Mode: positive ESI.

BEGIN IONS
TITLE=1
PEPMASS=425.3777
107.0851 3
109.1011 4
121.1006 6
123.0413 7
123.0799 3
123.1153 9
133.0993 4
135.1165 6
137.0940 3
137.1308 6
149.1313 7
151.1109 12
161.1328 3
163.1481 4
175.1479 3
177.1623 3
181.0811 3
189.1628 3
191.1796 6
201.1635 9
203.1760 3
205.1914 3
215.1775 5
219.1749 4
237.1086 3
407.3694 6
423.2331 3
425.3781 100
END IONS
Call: Ion formula C30H49O+; adduct and structure open. Observed at 6.9 min.

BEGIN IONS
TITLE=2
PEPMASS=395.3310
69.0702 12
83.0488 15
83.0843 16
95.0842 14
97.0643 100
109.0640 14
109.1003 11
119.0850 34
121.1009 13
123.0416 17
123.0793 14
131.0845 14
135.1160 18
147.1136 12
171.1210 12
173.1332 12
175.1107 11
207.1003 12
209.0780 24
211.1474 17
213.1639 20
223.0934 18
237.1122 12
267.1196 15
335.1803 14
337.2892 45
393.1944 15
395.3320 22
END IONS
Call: Tentative composition C28H43O+. Likely class: Steroids and steroid derivatives. Observed at 7.5 min.
Peak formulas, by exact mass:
- m/z 69.0702 C5H9+
- m/z 83.0488 C5H7O+
- m/z 83.0843 C6H11+
- m/z 97.0643 C6H9O+
- m/z 109.0640 C7H9O+
- m/z 109.1003 C8H13+
- m/z 119.0850 C9H11+
- m/z 121.1009 C9H13+
- m/z 123.0793 C8H11O+
- m/z 131.0845 C10H11+
- m/z 135.1160 C10H15+
- m/z 175.1107 C12H15O+
- m/z 211.1474 C16H19+
- m/z 213.1639 C16H21+
- m/z 337.2892 C25H37+ (loss of C3H6O)
- m/z 395.3320 C28H43O+ precursor
Chance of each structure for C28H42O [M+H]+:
- CC(C)C(C)C=CC(C)C1CCC2C3C=CC4=CC(=O)CCC4(C)C3CCC12C 0.35
- C=CC(C)CCCC(C)C1CCC2C3=CCC4=CC(=O)CCC4(C)C3CCC21C 0.05
- not listed 0.60

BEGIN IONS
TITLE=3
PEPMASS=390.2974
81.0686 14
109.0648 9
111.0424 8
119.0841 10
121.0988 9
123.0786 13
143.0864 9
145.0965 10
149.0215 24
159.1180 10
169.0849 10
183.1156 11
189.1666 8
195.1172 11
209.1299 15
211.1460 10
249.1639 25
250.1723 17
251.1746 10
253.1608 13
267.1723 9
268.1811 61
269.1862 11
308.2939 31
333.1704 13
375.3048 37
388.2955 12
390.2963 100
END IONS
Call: Ion formula C22H41NNaO3+; adduct and structure open. Another ion of the same compound would help confirm this. Observed at 6.2 min.

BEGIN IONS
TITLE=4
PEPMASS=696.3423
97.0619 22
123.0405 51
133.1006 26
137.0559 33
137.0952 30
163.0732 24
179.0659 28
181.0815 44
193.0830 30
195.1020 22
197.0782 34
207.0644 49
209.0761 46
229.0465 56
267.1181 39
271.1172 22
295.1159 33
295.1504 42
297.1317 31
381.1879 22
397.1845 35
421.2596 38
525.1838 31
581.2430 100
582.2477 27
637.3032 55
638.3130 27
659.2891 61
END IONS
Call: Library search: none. Formula: undetermined. Small ions: 133.1006 C10H13+. Observed at 6.1 min.

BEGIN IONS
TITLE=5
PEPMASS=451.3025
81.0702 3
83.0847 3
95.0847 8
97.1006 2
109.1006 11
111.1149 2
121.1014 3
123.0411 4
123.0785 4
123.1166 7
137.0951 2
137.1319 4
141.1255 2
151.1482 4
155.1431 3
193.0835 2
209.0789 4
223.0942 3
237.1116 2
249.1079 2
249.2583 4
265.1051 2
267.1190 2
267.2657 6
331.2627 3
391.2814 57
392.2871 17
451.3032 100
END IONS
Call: Tentative composition C24H44NaO6+. Observed at 6.3 min.
Peak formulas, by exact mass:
- m/z 81.0702 C6H9+
- m/z 83.0847 C6H11+
- m/z 95.0847 C7H11+
- m/z 97.1006 C7H13+
- m/z 109.1006 C8H13+
- m/z 121.1014 C9H13+
- m/z 123.0411 C5H8NaO2+
- m/z 123.0785 C6H12NaO+
- m/z 123.1166 C9H15+
- m/z 137.0951 C9H13O+
- m/z 137.1319 C10H17+
- m/z 151.1482 C11H19+
- m/z 155.1431 C10H19O+
- m/z 223.0942 C10H16NaO4+
- m/z 267.1190 C12H20NaO5+
- m/z 331.2627 C22H35O2+
- m/z 391.2814 C22H40NaO4+ (loss of C2H4O2)
Chance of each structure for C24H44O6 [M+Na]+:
- Stearolac, CCCCCCCCCCCCCCCCCC(=O)OC(C)C(=O)OC(C)C(=O)O 0.40
- not listed 0.60

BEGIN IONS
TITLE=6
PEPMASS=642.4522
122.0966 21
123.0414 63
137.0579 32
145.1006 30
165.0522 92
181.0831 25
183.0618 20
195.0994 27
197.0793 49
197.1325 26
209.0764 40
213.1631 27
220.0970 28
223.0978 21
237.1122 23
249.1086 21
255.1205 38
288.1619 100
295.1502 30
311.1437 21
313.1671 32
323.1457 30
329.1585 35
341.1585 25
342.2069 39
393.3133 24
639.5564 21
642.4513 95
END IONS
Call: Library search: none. Formula: undetermined. Small ions: 145.1006 C11H13+, 122.0966 C8H12N+. Observed at 7.5 min.

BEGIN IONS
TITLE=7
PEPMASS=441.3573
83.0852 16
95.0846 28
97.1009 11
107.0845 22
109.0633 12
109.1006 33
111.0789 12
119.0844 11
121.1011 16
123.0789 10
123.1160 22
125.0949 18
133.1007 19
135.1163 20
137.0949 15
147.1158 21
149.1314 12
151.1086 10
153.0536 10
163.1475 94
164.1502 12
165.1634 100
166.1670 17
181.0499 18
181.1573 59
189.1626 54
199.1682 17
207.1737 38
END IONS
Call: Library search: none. Ranked ion formulas (unconfirmed): C26H49O5+ (score 0.86, explains 89%). The first would be C26H48O5 as [M+H]+. Assuming C26H49O5+: assigned ions: 207.1737 C14H23O+, 199.1682 C12H23O2+, 189.1626 C14H21+, 181.1573 C12H21O+, 165.1634 C12H21+, 163.1475 C12H19+, 153.0536 C8H9O3+, 149.1314 C11H17+, 147.1158 C11H15+, 137.0949 C9H13O+, 135.1163 C10H15+, 133.1007 C10H13+, 125.0949 C8H13O+, 123.1160 C9H15+, 121.1011 C9H13+, 119.0844 C9H11+, 109.1006 C8H13+, 107.0845 C8H11+, 97.1009 C7H13+, 95.0846 C7H11+, 83.0852 C6H11+. Observed at 6.2 min.

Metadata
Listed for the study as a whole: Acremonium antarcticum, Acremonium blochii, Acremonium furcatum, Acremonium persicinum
MS platform: impact HD
Preparation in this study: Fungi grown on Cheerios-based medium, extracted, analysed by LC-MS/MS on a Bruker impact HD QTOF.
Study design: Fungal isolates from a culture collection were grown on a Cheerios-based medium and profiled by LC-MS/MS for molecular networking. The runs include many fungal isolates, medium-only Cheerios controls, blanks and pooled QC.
Method: LC-MS/MS, Bruker impact HD
Medium: Cheerios-based medium
Data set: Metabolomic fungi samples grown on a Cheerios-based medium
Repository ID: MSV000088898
